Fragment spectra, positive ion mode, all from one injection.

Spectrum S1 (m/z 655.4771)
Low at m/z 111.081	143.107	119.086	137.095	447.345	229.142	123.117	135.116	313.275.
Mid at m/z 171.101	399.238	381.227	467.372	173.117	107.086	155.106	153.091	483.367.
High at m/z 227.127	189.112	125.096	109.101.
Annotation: Low-mass fragments fit 173.117 C9H17O3+, 171.101 C9H15O3+, 155.106 C9H15O2+, 143.107 C8H15O2+, 125.096 C8H13O+, 119.086 C9H11+, 111.081 C7H11O+, 109.101 C8H13+, 107.086 C8H11+. Eluted at 7.9 min.

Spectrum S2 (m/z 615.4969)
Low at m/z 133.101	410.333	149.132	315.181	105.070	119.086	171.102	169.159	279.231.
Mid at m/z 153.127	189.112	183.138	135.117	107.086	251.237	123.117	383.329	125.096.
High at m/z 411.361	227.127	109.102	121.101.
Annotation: Low-mass fragments fit 171.102 C9H15O3+, 169.159 C11H21O+, 153.127 C10H17O+, 149.132 C11H17+, 135.117 C10H15+, 133.101 C10H13+, 125.096 C8H13O+, 123.117 C9H15+, 121.101 C9H13+, 119.086 C9H11+, 109.102 C8H13+, 107.086 C8H11+, 105.070 C8H9+. Eluted at 7.9 min.

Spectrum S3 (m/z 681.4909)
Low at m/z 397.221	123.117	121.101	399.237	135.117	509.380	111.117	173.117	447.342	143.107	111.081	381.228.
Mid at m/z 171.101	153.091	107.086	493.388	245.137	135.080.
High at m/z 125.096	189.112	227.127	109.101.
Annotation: Low-mass fragments fit 173.117 C9H17O3+, 171.101 C9H15O3+, 135.117 C10H15+, 125.096 C8H13O+, 123.117 C9H15+, 121.101 C9H13+, 111.117 C8H15+, 109.101 C8H13+, 107.086 C8H11+. Eluted at 7.9 min.

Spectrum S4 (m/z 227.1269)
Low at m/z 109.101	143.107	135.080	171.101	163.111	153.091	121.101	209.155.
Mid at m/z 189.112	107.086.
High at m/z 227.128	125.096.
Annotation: Low-mass fragments fit 171.101 C9H15O3+, 163.111 C11H15O+, 143.107 C8H15O2+, 135.080 C9H11O+, 125.096 C8H13O+, 109.101 C8H13+, 107.086 C8H11+. Eluted at 7.9 min.

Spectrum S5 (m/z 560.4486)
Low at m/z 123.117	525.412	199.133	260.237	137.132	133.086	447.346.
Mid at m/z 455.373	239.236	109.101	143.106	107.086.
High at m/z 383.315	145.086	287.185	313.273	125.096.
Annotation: Low-mass fragments fit 145.086 C7H13O3+, 143.106 C8H15O2+, 137.132 C10H17+, 133.086 C6H13O3+, 125.096 C8H13O+, 123.117 C9H15+, 109.101 C8H13+, 107.086 C8H11+. Eluted at 7.9 min.

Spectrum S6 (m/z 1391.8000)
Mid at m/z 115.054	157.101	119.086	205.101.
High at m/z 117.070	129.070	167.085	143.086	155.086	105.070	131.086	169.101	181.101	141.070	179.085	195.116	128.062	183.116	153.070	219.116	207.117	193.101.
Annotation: Low-mass fragments fit 169.101 C13H13+, 157.101 C12H13+, 155.086 C12H11+, 143.086 C11H11+, 141.070 C11H9+, 131.086 C10H11+, 129.070 C10H9+, 119.086 C9H11+, 117.070 C9H9+, 115.054 C9H7+, 105.070 C8H9+. Eluted at 7.9 min.

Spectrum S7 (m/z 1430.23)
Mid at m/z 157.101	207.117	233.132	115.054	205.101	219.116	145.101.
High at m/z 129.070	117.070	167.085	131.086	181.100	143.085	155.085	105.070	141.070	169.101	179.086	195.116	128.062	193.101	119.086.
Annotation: Low-mass fragments fit 169.101 C13H13+, 157.101 C12H13+, 155.085 C12H11+, 145.101 C11H13+, 143.085 C11H11+, 141.070 C11H9+, 131.086 C10H11+, 129.070 C10H9+, 119.086 C9H11+, 117.070 C9H9+, 115.054 C9H7+, 105.070 C8H9+. Eluted at 7.9 min.

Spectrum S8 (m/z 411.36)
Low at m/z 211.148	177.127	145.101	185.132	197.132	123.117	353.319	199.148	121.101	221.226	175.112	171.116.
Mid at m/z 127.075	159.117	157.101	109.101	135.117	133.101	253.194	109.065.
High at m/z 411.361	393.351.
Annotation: Low-mass fragments fit 171.116 C13H15+, 159.117 C12H15+, 157.101 C12H13+, 145.101 C11H13+, 135.117 C10H15+, 133.101 C10H13+, 127.075 C7H11O2+, 123.117 C9H15+, 121.101 C9H13+, 109.101 C8H13+, 109.065 C7H9O+. Eluted at 7.9 min.

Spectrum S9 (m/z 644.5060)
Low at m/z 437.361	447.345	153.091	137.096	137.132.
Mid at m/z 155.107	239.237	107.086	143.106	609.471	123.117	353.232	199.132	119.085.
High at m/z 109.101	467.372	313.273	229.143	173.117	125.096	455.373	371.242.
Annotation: Low-mass fragments fit 173.117 C9H17O3+, 155.107 C9H15O2+, 137.132 C10H17+, 137.096 C9H13O+, 125.096 C8H13O+, 123.117 C9H15+, 119.085 C9H11+, 109.101 C8H13+, 107.086 C8H11+. Eluted at 8.0 min.

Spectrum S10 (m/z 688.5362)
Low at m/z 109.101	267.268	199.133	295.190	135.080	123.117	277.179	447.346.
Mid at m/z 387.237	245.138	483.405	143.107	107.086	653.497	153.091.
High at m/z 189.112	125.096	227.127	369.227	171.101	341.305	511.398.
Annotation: Low-mass fragments fit 171.101 C9H15O3+, 143.107 C8H15O2+, 135.080 C9H11O+, 125.096 C8H13O+, 109.101 C8H13+, 107.086 C8H11+. Eluted at 8.0 min.

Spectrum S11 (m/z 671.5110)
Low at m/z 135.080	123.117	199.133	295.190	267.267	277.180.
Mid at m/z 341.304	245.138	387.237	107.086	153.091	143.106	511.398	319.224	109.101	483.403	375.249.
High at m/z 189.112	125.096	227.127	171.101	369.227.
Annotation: Low-mass fragments fit 171.101 C9H15O3+, 143.106 C8H15O2+, 135.080 C9H11O+, 125.096 C8H13O+, 123.117 C9H15+, 109.101 C8H13+, 107.086 C8H11+. Eluted at 8.0 min.

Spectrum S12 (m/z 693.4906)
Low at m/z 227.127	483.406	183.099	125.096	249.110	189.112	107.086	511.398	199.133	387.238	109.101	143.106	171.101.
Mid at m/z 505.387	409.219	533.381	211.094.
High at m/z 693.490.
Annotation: Low-mass fragments fit 125.096 C8H13O+, 109.101 C8H13+, 107.086 C8H11+. Eluted at 8.0 min.

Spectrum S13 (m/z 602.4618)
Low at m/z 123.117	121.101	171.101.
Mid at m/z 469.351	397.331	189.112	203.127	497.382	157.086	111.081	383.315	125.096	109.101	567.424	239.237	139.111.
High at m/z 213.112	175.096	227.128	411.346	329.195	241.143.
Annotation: Low-mass fragments fit 157.086 C8H13O3+, 125.096 C8H13O+, 123.117 C9H15+, 121.101 C9H13+, 111.081 C7H11O+, 109.101 C8H13+. Eluted at 8.0 min.

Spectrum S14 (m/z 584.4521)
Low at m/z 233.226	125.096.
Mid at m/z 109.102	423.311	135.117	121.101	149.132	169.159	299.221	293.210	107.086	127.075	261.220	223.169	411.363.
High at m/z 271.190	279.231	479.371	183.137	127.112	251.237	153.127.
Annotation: Low-mass fragments fit 169.159 C11H21O+, 153.127 C10H17O+, 149.132 C11H17+, 135.117 C10H15+, 127.112 C8H15O+, 127.075 C7H11O2+, 125.096 C8H13O+, 121.101 C9H13+, 109.102 C8H13+, 107.086 C8H11+. Eluted at 8.0 min.

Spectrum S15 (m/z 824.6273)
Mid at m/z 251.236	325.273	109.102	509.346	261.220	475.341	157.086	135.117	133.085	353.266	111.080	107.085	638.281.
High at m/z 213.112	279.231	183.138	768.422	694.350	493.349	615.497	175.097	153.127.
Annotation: Low-mass fragments fit 157.086 C8H13O3+, 153.127 C10H17O+, 135.117 C10H15+, 109.102 C8H13+, 107.085 C8H11+. Eluted at 8.0 min.

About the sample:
The study covers: Homo sapiens, Felis catus
Instrument: qExactive
Sample: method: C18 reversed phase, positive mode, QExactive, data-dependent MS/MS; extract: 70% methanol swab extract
Project: Fermentation Festival Samples GNPS
